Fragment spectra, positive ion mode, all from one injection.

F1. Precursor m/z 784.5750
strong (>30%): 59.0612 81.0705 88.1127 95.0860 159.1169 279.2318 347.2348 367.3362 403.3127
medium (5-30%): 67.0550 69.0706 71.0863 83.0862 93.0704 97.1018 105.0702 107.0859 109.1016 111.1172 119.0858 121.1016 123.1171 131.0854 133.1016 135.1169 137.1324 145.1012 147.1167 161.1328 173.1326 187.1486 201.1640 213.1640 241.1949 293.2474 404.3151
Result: Low-mass fragments fit 173.1326 C13H17+, 161.1328 C12H17+, 159.1169 C12H15+, 147.1167 C11H15+, 145.1012 C11H13+, 137.1324 C10H17+, 135.1169 C10H15+, 133.1016 C10H13+, 131.0854 C10H11+, 123.1171 C9H15+, 121.1016 C9H13+, 119.0858 C9H11+, 111.1172 C8H15+, 109.1016 C8H13+, 107.0859 C8H11+, 105.0702 C8H9+, 97.1018 C7H13+, 95.0860 C7H11+, 93.0704 C7H9+, 88.1127 C5H14N+, 83.0862 C6H11+, 81.0705 C6H9+, 71.0863 C5H11+, 69.0706 C5H9+, 67.0550 C5H7+, 59.0612 C2H7N2+. Eluted at 11.9 min.

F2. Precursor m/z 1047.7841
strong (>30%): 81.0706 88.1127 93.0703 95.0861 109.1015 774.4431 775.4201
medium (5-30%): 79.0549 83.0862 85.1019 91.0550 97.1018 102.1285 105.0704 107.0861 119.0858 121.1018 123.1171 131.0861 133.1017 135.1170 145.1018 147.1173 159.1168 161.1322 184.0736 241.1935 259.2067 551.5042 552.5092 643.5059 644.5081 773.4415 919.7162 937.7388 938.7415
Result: Low-mass fragments fit 159.1168 C12H15+, 147.1173 C11H15+, 145.1018 C11H13+, 135.1170 C10H15+, 133.1017 C10H13+, 131.0861 C10H11+, 123.1171 C9H15+, 121.1018 C9H13+, 119.0858 C9H11+, 109.1015 C8H13+, 107.0861 C8H11+, 105.0704 C8H9+, 102.1285 C6H16N+, 97.1018 C7H13+, 95.0861 C7H11+, 93.0703 C7H9+, 91.0550 C7H7+, 88.1127 C5H14N+, 85.1019 C6H13+, 83.0862 C6H11+, 81.0706 C6H9+, 79.0549 C6H7+. Often a marker: 91.0550 (benzyl or tropylium); isomers are possible. Eluted at 11.9 min.

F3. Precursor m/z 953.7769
strong (>30%): 67.0550 [C5H7+] 81.0705 [C6H9+] 95.0861 [C7H11+] 953.7780 [C58H106NaO8+ precursor]
medium (5-30%): 69.0706 [C5H9+] 71.0862 [C5H11+] 79.0550 [C6H7+] 83.0862 [C6H11+] 91.0548 [C7H7+] 93.0704 [C7H9+] 97.1017 [C7H13+] 105.0706 [C8H9+] 107.0860 [C8H11+] 109.1017 [C8H13+] 111.1174 [C8H15+] 119.0860 [C9H11+] 121.1016 [C9H13+] 123.1171 [C9H15+] 133.1015 [C10H13+] 135.1170 [C10H15+] 337.2744 339.2901 351.2515 [C19H36NaO4+] 353.2665 [C19H38NaO4+] 577.5173 601.5181 602.5258 603.5294 653.4852 654.4893 [C39H67NaO6+•] 655.5014 656.5079 671.5218 [C40H72NaO6+] 672.5278 673.5420 918.7371
Result: Likely formula C58H106O8 ([M+Na]+, ion C58H106NaO8+). This ion alone may not settle the call. Estimated probability 0.72. Eluted at 11.9 min.

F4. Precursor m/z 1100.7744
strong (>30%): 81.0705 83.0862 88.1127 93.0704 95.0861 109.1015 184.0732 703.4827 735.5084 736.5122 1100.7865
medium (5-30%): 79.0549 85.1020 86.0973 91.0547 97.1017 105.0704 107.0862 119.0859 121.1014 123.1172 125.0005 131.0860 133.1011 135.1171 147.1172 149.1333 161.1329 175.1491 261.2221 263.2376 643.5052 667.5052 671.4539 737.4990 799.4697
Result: Low-mass fragments fit 161.1329 C12H17+, 149.1333 C11H17+, 147.1172 C11H15+, 135.1171 C10H15+, 133.1011 C10H13+, 131.0860 C10H11+, 123.1172 C9H15+, 121.1014 C9H13+, 119.0859 C9H11+, 109.1015 C8H13+, 107.0862 C8H11+, 105.0704 C8H9+, 97.1017 C7H13+, 95.0861 C7H11+, 93.0704 C7H9+, 91.0547 C7H7+, 88.1127 C5H14N+, 86.0973 C5H12N+, 85.1020 C6H13+, 83.0862 C6H11+, 81.0705 C6H9+, 79.0549 C6H7+. Often a marker: 91.0547 (benzyl or tropylium); isomers are possible. Eluted at 12.0 min.

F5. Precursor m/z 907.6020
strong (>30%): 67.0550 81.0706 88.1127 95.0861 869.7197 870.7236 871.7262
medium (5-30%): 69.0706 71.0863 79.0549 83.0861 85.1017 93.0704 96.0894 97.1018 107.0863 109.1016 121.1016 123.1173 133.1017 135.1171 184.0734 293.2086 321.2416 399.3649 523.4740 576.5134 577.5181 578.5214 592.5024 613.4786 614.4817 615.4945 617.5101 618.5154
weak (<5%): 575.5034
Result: Low-mass fragments fit 135.1171 C10H15+, 133.1017 C10H13+, 123.1173 C9H15+, 121.1016 C9H13+, 109.1016 C8H13+, 107.0863 C8H11+, 97.1018 C7H13+, 95.0861 C7H11+, 93.0704 C7H9+, 88.1127 C5H14N+, 85.1017 C6H13+, 83.0861 C6H11+, 81.0706 C6H9+, 79.0549 C6H7+, 71.0863 C5H11+, 69.0706 C5H9+, 67.0550 C5H7+. Eluted at 12.0 min.

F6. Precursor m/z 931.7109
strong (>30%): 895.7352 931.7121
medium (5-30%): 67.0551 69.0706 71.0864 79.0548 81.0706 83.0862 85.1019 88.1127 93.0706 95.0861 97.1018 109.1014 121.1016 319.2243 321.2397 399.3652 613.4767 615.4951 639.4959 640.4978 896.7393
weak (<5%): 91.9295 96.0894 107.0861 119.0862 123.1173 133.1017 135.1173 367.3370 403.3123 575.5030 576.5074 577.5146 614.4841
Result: Precursor loses HCl to 895.7352. Low-mass fragments fit 135.1173 C10H15+, 133.1017 C10H13+, 123.1173 C9H15+, 121.1016 C9H13+, 119.0862 C9H11+, 109.1014 C8H13+, 107.0861 C8H11+, 97.1018 C7H13+, 95.0861 C7H11+, 93.0706 C7H9+, 88.1127 C5H14N+, 85.1019 C6H13+, 83.0862 C6H11+, 81.0706 C6H9+, 79.0548 C6H7+, 71.0864 C5H11+, 69.0706 C5H9+, 67.0551 C5H7+. Eluted at 12.0 min.

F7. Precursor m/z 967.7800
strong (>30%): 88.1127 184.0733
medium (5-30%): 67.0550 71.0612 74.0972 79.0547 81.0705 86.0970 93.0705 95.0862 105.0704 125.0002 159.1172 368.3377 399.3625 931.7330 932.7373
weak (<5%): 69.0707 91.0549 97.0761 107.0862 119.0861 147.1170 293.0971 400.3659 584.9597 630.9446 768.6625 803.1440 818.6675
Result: Low-mass fragments fit 159.1172 C12H15+, 105.0704 C8H9+, 95.0862 C7H11+, 93.0705 C7H9+, 88.1127 C5H14N+, 86.0970 C5H12N+, 81.0705 C6H9+, 79.0547 C6H7+, 74.0972 C4H12N+, 71.0612 C3H7N2+, 67.0550 C5H7+. Eluted at 12.0 min.

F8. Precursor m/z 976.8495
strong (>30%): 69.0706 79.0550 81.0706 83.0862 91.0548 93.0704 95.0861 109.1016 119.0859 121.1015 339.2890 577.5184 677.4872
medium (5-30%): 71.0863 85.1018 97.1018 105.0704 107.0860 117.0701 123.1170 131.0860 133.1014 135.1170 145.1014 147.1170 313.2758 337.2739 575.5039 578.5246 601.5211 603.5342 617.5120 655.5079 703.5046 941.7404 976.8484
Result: Low-mass fragments fit 147.1170 C11H15+, 145.1014 C11H13+, 135.1170 C10H15+, 133.1014 C10H13+, 131.0860 C10H11+, 123.1170 C9H15+, 121.1015 C9H13+, 119.0859 C9H11+, 117.0701 C9H9+, 109.1016 C8H13+, 107.0860 C8H11+, 105.0704 C8H9+, 97.1018 C7H13+, 95.0861 C7H11+, 93.0704 C7H9+, 91.0548 C7H7+, 85.1018 C6H13+, 83.0862 C6H11+, 81.0706 C6H9+, 79.0550 C6H7+, 71.0863 C5H11+, 69.0706 C5H9+. Often a marker: 91.0548 (benzyl or tropylium); isomers are possible. Eluted at 12.0 min.

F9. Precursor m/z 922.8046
strong (>30%): 67.0549 [C5H7+] 69.0706 [C5H9+] 71.0862 [C5H11+] 81.0705 [C6H9+] 83.0862 [C6H11+] 93.0705 [C7H9+] 95.0861 [C7H11+] 109.1015 [C8H13+] 121.1015 [C9H13+] 135.1171 [C10H15+] 577.5190 [C37H69O4+] 591.4980 [C37H67O5+] 617.5139
medium (5-30%): 71.0498 [C4H7O+] 74.0973 79.0549 [C6H7+] 85.1019 [C6H13+] 97.1016 [C7H13+] 107.0859 [C8H11+] 111.1174 [C8H15+] 119.0857 [C9H11+] 123.1171 [C9H15+] 137.1327 [C10H17+] 147.1169 [C11H15+] 149.1329 [C11H17+] 261.2216 [C18H29O+] 279.2326 [C18H31O2+] 313.2739 [C19H37O3+] 578.5249 592.4996 599.5032 618.5167 649.5413 [C40H73O6+] 855.7418 [C55H99O6+] 887.7743 [C56H103O7+] 888.7646 [C55H102NO7+]
Result: Tentative composition C56H108NO8+. Estimated probability 0.73. Eluted at 12.0 min.

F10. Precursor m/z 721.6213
strong (>30%): 59.0612 [C2H7N2+]
medium (5-30%): 81.0705 [C6H9+] 95.0860 [C7H11+] 109.1017 [C8H13+] 135.1170 [C10H15+] 147.1169 [C11H15+] 161.1326 [C12H17+] 353.2664 369.3517 [C27H45+] 370.3548 721.6107
Result: Tentative composition C47H81N2O3+. This ion alone may not settle the call. Estimated probability 0.66. Eluted at 12.0 min.

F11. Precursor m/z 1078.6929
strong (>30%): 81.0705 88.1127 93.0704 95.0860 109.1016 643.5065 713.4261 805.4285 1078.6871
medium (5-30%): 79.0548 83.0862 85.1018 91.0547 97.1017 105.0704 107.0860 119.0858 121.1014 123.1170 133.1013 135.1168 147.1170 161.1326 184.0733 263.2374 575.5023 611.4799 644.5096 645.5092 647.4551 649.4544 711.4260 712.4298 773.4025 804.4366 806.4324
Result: Low-mass fragments fit 161.1326 C12H17+, 147.1170 C11H15+, 135.1168 C10H15+, 133.1013 C10H13+, 123.1170 C9H15+, 121.1014 C9H13+, 119.0858 C9H11+, 109.1016 C8H13+, 107.0860 C8H11+, 105.0704 C8H9+, 97.1017 C7H13+, 95.0860 C7H11+, 93.0704 C7H9+, 91.0547 C7H7+, 88.1127 C5H14N+, 85.1018 C6H13+, 83.0862 C6H11+, 81.0705 C6H9+, 79.0548 C6H7+. Often a marker: 91.0547 (benzyl or tropylium); isomers are possible. Eluted at 12.0 min.

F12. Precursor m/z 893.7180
strong (>30%): 399.3619 893.7203 [C55H98NaO7+ precursor]
medium (5-30%): 67.0550 [C5H7+] 69.0706 [C5H9+] 71.0862 [C5H11+] 79.0550 [C6H7+] 81.0705 [C6H9+] 83.0862 [C6H11+] 88.1127 93.0703 [C7H9+] 95.0861 [C7H11+] 97.1019 [C7H13+] 105.0703 [C8H9+] 107.0860 [C8H11+] 109.1017 [C8H13+] 119.0859 [C9H11+] 121.1013 [C9H13+] 123.1171 [C9H15+] 131.0859 [C10H11+] 133.1014 [C10H13+] 135.1171 [C10H15+] 145.1017 [C11H13+] 147.1166 [C11H15+] 159.1169 [C12H15+] 161.1323 [C12H17+] 173.1327 [C13H17+] 319.2249 [C18H32NaO3+] 367.3358 368.3385 400.3652 403.3123 405.3096 613.4780 [C37H66NaO5+] 637.4773 858.6400
weak (<5%): 404.3171
Result: Tentative composition C55H98NaO7+. Eluted at 12.0 min.

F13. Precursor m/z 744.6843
strong (>30%): 369.3515 [C27H45+]
medium (5-30%): 57.0707 [C4H9+] 69.0706 [C5H9+] 71.0862 [C5H11+] 81.0705 [C6H9+] 83.0863 [C6H11+] 93.0705 [C7H9+] 95.0859 [C7H11+] 97.1017 [C7H13+] 105.0702 [C8H9+] 107.0860 [C8H11+] 109.1016 [C8H13+] 111.1174 [C8H15+] 119.0859 [C9H11+] 121.1016 [C9H13+] 133.1011 [C10H13+] 135.1169 [C10H15+] 147.1169 [C11H15+] 149.1326 [C11H17+] 159.1165 [C12H15+] 161.1326 [C12H17+] 175.1483 [C13H19+] 215.1794 [C16H23+] 243.2108 [C18H27+] 367.3352 [C27H43+] 370.3556 399.3632 [C28H47O+] 403.3125 744.6871 [C48H90NO4+ precursor]
weak (<5%): 67.0550 [C5H7+] 123.1169 [C9H15+] 145.1016 [C11H13+] 189.1644 [C14H21+] 368.3391
Result: Tentative composition C48H90NO4+. Estimated probability 0.59. Eluted at 12.0 min.
Structure candidates for C48H86O4 [M+NH4]+, most likely first: CCCCCCCCCCCCCCCCCC(=O)OC(CO)COC1CCC2(C)C(=CCC3C2CCC2(C)C(C(C)CCCC(C)C)CCC32)C1, p=41% | something else, p=59%

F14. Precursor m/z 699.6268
strong (>30%): 81.0705 [C6H9+] 147.1169 [C11H15+] 369.3516 [C27H45+]
medium (5-30%): 57.0707 [C4H9+] 67.0550 [C5H7+] 69.0706 [C5H9+] 71.0862 [C5H11+] 83.0862 [C6H11+] 93.0704 [C7H9+] 95.0860 [C7H11+] 97.1017 [C7H13+] 105.0703 [C8H9+] 107.0859 [C8H11+] 109.1016 [C8H13+] 119.0859 [C9H11+] 121.1014 [C9H13+] 123.1171 [C9H15+] 133.1012 [C10H13+] 135.1169 [C10H15+] 149.1325 [C11H17+] 161.1325 [C12H17+] 175.1483 [C13H19+] 189.1637 [C14H21+] 203.1794 [C15H23+] 215.1792 [C16H23+] 243.2104 [C18H27+] 313.2727 [C19H37O3+] 370.3547
weak (<5%): 79.0549 [C6H7+] 85.1019 [C6H13+] 111.1172 [C8H15+] 159.1171 [C12H15+] 163.1480 [C12H19+] 259.2423 [C19H31+] 299.2575 [C18H35O3+]
Result: Tentative composition C46H83O4+. Estimated probability 0.86. Eluted at 12.0 min.

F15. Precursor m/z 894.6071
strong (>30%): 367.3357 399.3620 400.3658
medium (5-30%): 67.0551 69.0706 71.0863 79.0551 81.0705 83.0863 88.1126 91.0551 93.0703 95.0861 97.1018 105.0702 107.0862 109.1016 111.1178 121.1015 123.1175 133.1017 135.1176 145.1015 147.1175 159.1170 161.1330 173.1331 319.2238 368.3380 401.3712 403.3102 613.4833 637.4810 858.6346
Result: Low-mass fragments fit 173.1331 C13H17+, 161.1330 C12H17+, 159.1170 C12H15+, 147.1175 C11H15+, 145.1015 C11H13+, 135.1176 C10H15+, 133.1017 C10H13+, 123.1175 C9H15+, 121.1015 C9H13+, 111.1178 C8H15+, 109.1016 C8H13+, 107.0862 C8H11+, 105.0702 C8H9+, 97.1018 C7H13+, 95.0861 C7H11+, 93.0703 C7H9+, 91.0551 C7H7+, 88.1126 C5H14N+, 83.0863 C6H11+, 81.0705 C6H9+, 79.0551 C6H7+, 71.0863 C5H11+, 69.0706 C5H9+, 67.0551 C5H7+. Eluted at 12.0 min.

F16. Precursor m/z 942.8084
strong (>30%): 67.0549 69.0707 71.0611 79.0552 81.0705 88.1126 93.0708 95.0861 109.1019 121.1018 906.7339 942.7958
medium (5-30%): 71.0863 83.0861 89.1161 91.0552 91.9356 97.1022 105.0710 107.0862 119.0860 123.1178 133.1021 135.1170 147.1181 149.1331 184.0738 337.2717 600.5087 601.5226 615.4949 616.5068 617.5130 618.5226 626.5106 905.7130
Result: Low-mass fragments fit 149.1331 C11H17+, 147.1181 C11H15+, 135.1170 C10H15+, 133.1021 C10H13+, 123.1178 C9H15+, 121.1018 C9H13+, 119.0860 C9H11+, 109.1019 C8H13+, 107.0862 C8H11+, 105.0710 C8H9+, 97.1022 C7H13+, 95.0861 C7H11+, 93.0708 C7H9+, 91.0552 C7H7+, 88.1126 C5H14N+, 83.0861 C6H11+, 81.0705 C6H9+, 79.0552 C6H7+, 71.0863 C5H11+, 71.0611 C3H7N2+, 69.0707 C5H9+, 67.0549 C5H7+. Often a marker: 91.0552 (benzyl or tropylium); isomers are possible. Eluted at 12.0 min.

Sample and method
Source: Homo sapiens
Study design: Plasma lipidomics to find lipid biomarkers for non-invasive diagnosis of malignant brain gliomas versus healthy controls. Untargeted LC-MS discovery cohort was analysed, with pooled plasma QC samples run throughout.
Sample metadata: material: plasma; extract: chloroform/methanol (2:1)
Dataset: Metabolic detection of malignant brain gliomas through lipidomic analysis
Tags: Malignant brain gliomas, Lipidomics
